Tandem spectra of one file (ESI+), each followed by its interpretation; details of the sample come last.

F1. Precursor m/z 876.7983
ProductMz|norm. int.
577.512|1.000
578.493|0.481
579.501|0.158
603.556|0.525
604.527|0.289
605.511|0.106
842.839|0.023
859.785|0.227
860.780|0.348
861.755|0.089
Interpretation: Tentative composition C55H106NO6+. Eluted at 1676 s.

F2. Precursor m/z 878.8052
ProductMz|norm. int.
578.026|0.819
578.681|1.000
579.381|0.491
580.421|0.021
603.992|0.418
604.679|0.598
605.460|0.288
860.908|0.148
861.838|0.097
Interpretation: Tentative composition C55H106NO6+. The selected precursor is its M+2 isotope peak. Eluted at 1678 s.

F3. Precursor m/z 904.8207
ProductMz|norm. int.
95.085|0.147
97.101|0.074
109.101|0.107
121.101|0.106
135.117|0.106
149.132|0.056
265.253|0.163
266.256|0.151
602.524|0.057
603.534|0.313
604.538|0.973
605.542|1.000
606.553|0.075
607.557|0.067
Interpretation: Tentative composition C57H108NO6+. The selected precursor is its M+2 isotope peak. Eluted at 1680 s.

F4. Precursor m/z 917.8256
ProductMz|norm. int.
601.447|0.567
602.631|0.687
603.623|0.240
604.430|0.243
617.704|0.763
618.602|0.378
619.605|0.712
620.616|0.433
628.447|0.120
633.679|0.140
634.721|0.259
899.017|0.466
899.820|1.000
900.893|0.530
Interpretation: Tentative composition C57H109N2O6+. This scan alone may not settle the call. Eluted at 1681 s.

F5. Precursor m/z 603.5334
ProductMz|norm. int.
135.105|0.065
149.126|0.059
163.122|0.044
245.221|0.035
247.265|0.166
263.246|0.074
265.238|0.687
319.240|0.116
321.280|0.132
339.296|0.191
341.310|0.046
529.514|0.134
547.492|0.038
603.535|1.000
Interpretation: Tentative composition C39H71O4+. Eluted at 1683 s.

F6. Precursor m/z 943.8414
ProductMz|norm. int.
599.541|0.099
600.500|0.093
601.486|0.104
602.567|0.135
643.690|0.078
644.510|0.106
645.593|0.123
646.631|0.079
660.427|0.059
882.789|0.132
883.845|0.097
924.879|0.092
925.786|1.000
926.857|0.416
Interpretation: Tentative composition C59H111N2O6+. This ion alone may not settle the call. Eluted at 1683 s.

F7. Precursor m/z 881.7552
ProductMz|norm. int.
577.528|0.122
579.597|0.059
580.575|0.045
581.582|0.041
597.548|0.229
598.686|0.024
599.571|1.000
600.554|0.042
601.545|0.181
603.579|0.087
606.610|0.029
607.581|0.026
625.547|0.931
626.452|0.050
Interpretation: The ion is C55H102NaO6+. This scan alone may not settle the call. Eluted at 1686 s.

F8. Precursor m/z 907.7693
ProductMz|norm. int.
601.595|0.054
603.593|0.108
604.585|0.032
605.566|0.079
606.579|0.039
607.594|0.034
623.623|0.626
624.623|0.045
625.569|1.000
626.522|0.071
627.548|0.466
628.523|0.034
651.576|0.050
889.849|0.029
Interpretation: The ion is C57H104NaO6+. This scan alone may not settle the call. Eluted at 1686 s.

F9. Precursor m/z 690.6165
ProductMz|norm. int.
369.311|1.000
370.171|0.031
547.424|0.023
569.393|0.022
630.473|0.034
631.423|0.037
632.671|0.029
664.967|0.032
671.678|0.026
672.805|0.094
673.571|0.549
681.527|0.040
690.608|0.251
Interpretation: Tentative composition C47H80NO2+. This scan alone may not settle the call. Some main peaks are unassigned, so the spectrum may be mixed. Eluted at 1689 s.

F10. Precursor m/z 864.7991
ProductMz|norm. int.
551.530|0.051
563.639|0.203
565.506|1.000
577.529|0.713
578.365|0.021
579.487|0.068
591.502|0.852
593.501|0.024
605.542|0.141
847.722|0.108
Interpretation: Tentative composition C54H106NO6+. This scan alone may not settle the call. Eluted at 1694 s.

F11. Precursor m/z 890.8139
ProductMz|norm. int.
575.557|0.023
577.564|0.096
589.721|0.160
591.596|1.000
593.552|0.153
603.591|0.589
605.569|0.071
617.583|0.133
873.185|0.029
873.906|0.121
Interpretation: Tentative composition C56H108NO6+. This scan alone may not settle the call. (p = 0.78). Eluted at 1700 s.
Assigned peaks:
593.552: C38H73O4+

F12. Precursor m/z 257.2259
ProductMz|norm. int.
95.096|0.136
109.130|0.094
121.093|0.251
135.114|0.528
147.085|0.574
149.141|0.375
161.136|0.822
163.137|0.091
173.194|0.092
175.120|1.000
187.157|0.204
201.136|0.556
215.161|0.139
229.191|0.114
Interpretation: The ion is C19H29+. This scan alone may not settle the call. Some main peaks are unassigned, so the spectrum may be mixed. Eluted at 1701 s.

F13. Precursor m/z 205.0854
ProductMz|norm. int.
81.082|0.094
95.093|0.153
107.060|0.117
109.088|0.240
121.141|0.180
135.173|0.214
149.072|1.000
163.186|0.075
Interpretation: The ion is C12H13O3+. This scan alone may not settle the call. Some main peaks are unassigned, so the spectrum may be mixed. Eluted at 1702 s.

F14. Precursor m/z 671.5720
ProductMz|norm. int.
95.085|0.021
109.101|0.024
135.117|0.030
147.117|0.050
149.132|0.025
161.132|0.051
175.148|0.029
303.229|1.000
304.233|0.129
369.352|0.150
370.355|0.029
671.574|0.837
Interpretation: A weak lead: CE 18:2, C45H76O2, [M+Na]+. (p = 0.58). Eluted at 1705 s.
Assigned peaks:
147.117: C11H15+
161.132: C12H17+
303.229: C18H32NaO2+
369.352: C27H45+
671.574: C45H76NaO2+ (precursor)

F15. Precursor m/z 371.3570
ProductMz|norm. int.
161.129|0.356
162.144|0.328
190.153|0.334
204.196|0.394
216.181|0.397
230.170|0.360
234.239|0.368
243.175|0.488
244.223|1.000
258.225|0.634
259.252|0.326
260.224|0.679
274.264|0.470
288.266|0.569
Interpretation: Not annotated. Eluted at 1706 s.

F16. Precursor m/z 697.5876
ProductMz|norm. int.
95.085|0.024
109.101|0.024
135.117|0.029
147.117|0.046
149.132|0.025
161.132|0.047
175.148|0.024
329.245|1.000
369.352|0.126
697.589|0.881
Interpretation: Ion C47H78NaO2+, likely [M+Na]+ of C47H78O2; structure open. (p = 0.95). Eluted at 1709 s.
Assigned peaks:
147.117: C11H15+
161.132: C12H17+
329.245: C20H34NaO2+
369.352: C27H45+
697.589: C47H78NaO2+ (precursor)

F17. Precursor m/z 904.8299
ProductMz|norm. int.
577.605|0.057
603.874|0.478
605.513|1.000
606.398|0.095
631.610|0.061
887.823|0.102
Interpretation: Ion C57H110NO6+, likely [M+NH4]+ of C57H106O6; structure open. (p = 0.81). Eluted at 1711 s.
Assigned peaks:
605.513: C38H69O5+

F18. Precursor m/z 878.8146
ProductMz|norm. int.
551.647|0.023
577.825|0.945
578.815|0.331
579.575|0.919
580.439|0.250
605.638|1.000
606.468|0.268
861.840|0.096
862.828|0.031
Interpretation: Tentative composition C55H108NO6+. Eluted at 1712 s.

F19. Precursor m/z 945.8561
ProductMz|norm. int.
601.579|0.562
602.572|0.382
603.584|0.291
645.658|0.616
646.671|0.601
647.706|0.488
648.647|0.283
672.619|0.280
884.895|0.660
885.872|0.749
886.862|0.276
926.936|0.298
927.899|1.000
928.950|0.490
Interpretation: Tentative composition C59H113N2O6+. This ion alone may not settle the call. Eluted at 1715 s.

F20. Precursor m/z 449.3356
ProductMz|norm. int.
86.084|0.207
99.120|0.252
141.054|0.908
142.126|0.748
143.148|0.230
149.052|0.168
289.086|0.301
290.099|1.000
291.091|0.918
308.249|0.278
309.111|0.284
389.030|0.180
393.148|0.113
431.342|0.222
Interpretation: Tentative composition C26H45N2O4+. This scan alone may not settle the call. Some main peaks are unassigned, so the spectrum may be mixed. Eluted at 1723 s.

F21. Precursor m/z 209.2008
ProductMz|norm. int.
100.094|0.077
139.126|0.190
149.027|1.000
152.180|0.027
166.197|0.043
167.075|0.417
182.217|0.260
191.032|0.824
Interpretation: The ion is C13H25N2+. This scan alone may not settle the call. Some main peaks are unassigned, so the spectrum may be mixed. Eluted at 1724 s.

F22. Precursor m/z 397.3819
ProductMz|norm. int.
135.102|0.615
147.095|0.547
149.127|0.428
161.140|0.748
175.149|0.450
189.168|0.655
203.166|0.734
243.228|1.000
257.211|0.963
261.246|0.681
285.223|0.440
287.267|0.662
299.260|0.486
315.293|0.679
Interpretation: Tentative composition C29H49+. This scan alone may not settle the call. Some main peaks are unassigned, so the spectrum may be mixed. Eluted at 1732 s.

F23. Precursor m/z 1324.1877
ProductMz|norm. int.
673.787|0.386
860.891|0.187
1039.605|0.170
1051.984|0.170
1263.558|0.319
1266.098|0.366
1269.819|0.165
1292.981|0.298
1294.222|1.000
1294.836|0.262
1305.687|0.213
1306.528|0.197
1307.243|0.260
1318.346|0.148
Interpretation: Tentative composition C90H156NaO4+. This ion alone may not settle the call. Eluted at 1739 s.

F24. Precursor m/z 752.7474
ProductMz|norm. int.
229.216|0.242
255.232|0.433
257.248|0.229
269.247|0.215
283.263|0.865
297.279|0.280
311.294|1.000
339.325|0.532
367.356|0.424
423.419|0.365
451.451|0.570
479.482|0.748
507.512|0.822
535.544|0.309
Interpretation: Tentative composition C48H98NO4+. (p = 0.70). Eluted at 1741 s.
Assigned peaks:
229.216: C14H29O2+
255.232: C16H31O2+
257.248: C16H33O2+
269.247: C17H33O2+
283.263: C18H35O2+
297.279: C19H37O2+
311.294: C20H39O2+
339.325: C22H43O2+
367.356: C24H47O2+
423.419: C28H55O2+
451.451: C30H59O2+
479.482: C32H63O2+
507.512: C34H67O2+
535.544: C36H71O2+

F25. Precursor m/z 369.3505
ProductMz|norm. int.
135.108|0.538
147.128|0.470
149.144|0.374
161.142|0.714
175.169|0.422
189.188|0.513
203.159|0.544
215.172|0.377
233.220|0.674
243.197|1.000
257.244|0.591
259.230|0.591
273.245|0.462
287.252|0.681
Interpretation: Tentative composition C27H45+. This scan alone may not settle the call. Some main peaks are unassigned, so the spectrum may be mixed. Eluted at 1743 s.

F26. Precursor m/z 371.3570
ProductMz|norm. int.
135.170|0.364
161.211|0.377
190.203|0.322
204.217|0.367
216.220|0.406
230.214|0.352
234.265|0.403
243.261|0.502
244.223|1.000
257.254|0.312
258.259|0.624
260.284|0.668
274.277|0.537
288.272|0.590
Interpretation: Tentative composition C27H45+. The selected precursor is its M+2 isotope peak. Eluted at 1743 s.

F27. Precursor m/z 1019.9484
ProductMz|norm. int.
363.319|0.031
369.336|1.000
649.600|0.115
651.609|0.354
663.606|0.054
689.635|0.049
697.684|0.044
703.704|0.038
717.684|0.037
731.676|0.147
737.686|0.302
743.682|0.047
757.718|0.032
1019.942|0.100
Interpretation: Tentative composition C72H123O2+. This scan alone may not settle the call. Some main peaks are unassigned, so the spectrum may be mixed. Eluted at 1745 s.

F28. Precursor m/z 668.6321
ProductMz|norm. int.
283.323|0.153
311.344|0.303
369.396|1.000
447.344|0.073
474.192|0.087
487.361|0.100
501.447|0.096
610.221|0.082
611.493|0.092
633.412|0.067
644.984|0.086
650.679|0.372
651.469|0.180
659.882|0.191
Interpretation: Tentative composition C45H82NO2+. (p = 0.52). Eluted at 1748 s.

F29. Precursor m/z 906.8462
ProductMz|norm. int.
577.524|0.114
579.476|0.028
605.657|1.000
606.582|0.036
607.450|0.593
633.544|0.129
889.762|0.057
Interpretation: Tentative composition C57H112NO6+. Eluted at 1754 s.
Assigned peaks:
605.657: C42H85O+

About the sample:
Species: Homo sapiens
Sample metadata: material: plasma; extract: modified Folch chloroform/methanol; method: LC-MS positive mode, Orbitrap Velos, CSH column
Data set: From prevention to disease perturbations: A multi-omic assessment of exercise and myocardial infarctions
